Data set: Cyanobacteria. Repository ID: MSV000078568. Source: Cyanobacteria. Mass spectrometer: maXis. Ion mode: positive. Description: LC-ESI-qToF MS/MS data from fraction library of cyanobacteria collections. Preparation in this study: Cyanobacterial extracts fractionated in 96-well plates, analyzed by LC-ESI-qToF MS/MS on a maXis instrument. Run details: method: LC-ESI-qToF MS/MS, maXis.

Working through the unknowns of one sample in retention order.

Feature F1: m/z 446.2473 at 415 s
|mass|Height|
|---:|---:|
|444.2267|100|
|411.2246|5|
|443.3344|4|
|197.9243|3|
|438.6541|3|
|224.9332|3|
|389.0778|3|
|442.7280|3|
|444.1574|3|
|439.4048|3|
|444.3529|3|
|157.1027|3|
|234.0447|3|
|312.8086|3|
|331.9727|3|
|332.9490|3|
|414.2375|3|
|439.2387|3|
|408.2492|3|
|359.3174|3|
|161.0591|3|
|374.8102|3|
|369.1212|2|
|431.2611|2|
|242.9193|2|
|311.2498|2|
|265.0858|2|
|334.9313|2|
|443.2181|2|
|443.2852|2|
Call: Best ion formula, uncertain: C24H38ClNNaO3+. This ion alone may not settle the call.

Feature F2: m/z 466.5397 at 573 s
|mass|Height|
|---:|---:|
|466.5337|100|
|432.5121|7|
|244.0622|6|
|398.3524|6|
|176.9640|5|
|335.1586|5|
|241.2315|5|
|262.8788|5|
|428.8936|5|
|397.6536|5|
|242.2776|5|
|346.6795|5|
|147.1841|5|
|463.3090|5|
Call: Best ion formula, uncertain: C32H68N+. This scan alone may not settle the call.

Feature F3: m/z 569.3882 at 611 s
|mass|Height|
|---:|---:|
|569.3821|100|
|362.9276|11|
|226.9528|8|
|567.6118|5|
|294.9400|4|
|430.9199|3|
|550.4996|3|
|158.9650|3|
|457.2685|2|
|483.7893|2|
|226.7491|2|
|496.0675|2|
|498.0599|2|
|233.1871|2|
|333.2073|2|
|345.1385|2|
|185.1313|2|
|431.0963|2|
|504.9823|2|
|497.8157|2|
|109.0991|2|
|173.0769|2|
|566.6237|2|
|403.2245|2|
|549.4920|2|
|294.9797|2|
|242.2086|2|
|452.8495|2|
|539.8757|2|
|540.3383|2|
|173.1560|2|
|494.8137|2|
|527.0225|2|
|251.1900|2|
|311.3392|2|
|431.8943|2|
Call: Best ion formula, uncertain: C33H54NaO6+. This ion alone may not settle the call.

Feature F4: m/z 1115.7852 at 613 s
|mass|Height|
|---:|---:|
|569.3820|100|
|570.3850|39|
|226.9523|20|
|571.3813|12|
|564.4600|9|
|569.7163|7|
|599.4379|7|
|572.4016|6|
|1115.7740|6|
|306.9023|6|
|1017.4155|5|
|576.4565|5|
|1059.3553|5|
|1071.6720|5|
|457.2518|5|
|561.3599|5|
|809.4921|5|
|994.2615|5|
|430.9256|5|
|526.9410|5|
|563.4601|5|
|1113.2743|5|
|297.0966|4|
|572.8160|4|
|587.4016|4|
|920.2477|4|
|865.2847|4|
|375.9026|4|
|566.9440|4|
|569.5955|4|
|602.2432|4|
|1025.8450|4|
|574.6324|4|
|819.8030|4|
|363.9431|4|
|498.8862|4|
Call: Best ion formula, uncertain: C66H108NaO12+. This ion alone may not settle the call. Much of the strong signal is not assigned to this ion.

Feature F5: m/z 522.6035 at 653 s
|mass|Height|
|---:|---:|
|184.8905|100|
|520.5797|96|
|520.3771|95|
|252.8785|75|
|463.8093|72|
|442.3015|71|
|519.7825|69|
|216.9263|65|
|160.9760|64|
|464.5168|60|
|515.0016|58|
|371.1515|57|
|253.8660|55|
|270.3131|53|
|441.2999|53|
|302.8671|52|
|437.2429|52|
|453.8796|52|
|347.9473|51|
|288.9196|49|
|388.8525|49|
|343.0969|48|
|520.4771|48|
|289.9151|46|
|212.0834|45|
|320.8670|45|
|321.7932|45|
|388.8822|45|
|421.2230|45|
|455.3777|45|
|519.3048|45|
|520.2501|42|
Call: Best ion formula, uncertain: C36H76N+. This scan alone may not settle the call.

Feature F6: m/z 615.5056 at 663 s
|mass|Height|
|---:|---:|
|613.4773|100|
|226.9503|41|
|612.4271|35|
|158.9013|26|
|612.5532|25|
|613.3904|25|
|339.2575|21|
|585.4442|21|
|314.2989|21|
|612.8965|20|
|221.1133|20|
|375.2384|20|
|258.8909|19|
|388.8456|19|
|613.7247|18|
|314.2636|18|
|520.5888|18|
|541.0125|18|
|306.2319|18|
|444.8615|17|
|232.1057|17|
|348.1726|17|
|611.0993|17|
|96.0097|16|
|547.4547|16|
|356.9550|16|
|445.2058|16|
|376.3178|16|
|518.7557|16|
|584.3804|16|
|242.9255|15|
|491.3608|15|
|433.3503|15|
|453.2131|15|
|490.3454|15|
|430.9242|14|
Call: Best ion formula, uncertain: C39H67O5+. This scan alone may not settle the call.

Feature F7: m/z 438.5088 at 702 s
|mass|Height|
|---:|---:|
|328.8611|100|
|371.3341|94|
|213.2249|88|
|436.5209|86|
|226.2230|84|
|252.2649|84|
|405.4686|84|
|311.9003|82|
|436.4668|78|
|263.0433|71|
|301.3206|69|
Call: Best ion formula, uncertain: C30H64N+. This scan alone may not settle the call.

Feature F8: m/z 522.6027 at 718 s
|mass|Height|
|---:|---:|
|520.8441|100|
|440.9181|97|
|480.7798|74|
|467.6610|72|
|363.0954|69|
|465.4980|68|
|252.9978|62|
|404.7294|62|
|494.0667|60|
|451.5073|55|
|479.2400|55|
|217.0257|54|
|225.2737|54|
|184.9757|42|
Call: Best ion formula, uncertain: C36H76N+. This scan alone may not settle the call.
